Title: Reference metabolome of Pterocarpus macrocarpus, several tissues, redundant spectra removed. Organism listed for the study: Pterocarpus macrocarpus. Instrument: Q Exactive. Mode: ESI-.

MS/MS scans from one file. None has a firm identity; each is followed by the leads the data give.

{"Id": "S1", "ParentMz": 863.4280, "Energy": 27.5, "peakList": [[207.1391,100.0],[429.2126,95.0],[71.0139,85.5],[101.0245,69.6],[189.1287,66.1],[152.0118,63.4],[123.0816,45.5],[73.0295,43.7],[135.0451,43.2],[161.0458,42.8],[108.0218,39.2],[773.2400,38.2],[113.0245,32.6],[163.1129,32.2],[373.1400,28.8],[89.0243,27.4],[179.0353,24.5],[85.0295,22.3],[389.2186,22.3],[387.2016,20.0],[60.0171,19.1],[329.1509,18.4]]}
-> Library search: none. No formula scored well. Small ions: 163.1129 C11H15O-, 161.0458 C6H9O5-, 123.0816 C8H11O-, 113.0245 C5H5O3-, 101.0245 C4H5O3-, 89.0243 C3H5O3-, 85.0295 C4H5O2-, 73.0295 C3H5O2-, 71.0139 C3H3O2-.

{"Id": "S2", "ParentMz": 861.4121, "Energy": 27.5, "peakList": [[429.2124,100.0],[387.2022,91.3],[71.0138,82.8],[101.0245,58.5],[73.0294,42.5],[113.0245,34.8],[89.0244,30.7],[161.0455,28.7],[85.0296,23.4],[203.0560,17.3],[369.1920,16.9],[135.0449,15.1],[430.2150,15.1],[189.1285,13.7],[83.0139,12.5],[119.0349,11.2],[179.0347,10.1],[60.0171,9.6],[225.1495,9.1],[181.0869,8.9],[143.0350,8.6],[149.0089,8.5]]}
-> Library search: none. No formula scored well. Small ions: 113.0245 C5H5O3-, 101.0245 C4H5O3-, 89.0244 C3H5O3-, 85.0296 C4H5O2-, 83.0139 C4H3O2-, 73.0294 C3H5O2-, 71.0138 C3H3O2-.

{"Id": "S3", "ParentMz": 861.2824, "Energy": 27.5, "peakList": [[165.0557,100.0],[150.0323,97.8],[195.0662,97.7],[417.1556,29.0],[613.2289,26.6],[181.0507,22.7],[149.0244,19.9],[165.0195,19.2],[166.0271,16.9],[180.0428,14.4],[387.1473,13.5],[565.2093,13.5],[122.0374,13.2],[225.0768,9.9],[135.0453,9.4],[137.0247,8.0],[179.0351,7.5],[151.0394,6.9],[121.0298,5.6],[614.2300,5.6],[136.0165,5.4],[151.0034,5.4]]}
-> C41H49O20-; most likely C41H50O20 as [M-H]-. No structure assigned. (p = 0.79).
Annotated peaks: 121.0298 = C7H5O2- | 122.0374 = C7H6O2-• | 135.0453 = C8H7O2- | 137.0247 = C7H5O3- | 149.0244 = C8H5O3- | 150.0323 = C8H6O3-• | 165.0195 = C8H5O4- | 165.0557 = C9H9O3- | 166.0271 = C8H6O4-• | 179.0351 = C9H7O4- | 180.0428 = C9H8O4-• | 181.0507 = C9H9O4- | 195.0662 = C10H11O4- | 225.0768 = C11H13O5- | 417.1556 = C22H25O8- | 565.2093 = C31H33O10- | 613.2289 = C32H37O12-

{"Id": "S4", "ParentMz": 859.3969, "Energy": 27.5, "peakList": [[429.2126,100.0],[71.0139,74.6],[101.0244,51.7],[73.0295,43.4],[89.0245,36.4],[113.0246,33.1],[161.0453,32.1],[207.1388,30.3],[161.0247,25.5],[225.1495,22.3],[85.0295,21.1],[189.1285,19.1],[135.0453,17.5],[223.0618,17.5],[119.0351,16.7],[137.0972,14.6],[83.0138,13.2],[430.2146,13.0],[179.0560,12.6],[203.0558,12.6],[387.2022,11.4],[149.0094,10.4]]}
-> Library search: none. No formula scored well. Small ions: 137.0972 C9H13O-, 119.0351 C4H7O4-, 113.0246 C5H5O3-, 101.0244 C4H5O3-, 89.0245 C3H5O3-, 85.0295 C4H5O2-, 83.0138 C4H3O2-, 73.0295 C3H5O2-, 71.0139 C3H3O2-.

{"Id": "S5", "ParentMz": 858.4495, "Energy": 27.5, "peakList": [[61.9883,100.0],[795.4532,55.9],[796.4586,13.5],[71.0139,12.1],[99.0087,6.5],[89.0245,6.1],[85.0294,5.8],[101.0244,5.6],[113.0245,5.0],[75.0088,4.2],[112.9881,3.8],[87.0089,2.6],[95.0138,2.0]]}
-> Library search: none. No formula scored well. Small ions: 101.0244 C4H5O3-, 99.0087 C4H3O3-, 89.0245 C3H5O3-, 85.0294 C4H5O2-, 71.0139 C3H3O2-.

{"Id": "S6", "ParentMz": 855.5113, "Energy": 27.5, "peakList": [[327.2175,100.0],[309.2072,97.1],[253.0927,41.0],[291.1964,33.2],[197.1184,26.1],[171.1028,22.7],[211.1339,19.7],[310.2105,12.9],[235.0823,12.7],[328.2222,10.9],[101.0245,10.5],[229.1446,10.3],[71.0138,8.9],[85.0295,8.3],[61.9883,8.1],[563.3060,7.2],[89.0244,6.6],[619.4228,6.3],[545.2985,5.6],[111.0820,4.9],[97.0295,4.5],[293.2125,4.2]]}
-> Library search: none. No formula scored well. Small ions: 171.1028 C9H15O3-, 101.0245 C4H5O3-, 89.0244 C3H5O3-, 85.0295 C4H5O2-, 71.0138 C3H3O2-.

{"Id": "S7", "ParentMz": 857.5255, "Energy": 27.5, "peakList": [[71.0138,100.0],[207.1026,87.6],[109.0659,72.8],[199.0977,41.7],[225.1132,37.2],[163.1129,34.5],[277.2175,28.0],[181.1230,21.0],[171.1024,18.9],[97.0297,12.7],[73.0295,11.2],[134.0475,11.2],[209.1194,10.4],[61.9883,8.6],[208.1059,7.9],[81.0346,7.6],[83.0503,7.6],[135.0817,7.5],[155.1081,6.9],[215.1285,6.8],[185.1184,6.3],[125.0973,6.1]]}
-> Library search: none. No formula scored well. Small ions: 163.1129 C11H15O-, 155.1081 C9H15O2-, 135.0817 C9H11O-, 134.0475 C5H4N5-, 125.0973 C8H13O-, 109.0659 C7H9O-, 97.0297 C5H5O2-, 83.0503 C5H7O-, 81.0346 C5H5O-, 73.0295 C3H5O2-, 71.0138 C3H3O2-.

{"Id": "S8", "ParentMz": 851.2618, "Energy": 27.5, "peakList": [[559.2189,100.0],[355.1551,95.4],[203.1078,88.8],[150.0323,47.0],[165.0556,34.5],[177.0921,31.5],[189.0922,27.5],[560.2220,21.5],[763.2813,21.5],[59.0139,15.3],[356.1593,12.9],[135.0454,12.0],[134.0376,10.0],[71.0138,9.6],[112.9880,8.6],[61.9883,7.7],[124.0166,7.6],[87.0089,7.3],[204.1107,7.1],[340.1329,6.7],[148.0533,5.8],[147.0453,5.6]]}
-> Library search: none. No formula scored well. Small ions: 87.0089 C3H3O3-, 71.0138 C3H3O2-, 59.0139 C2H3O2-.
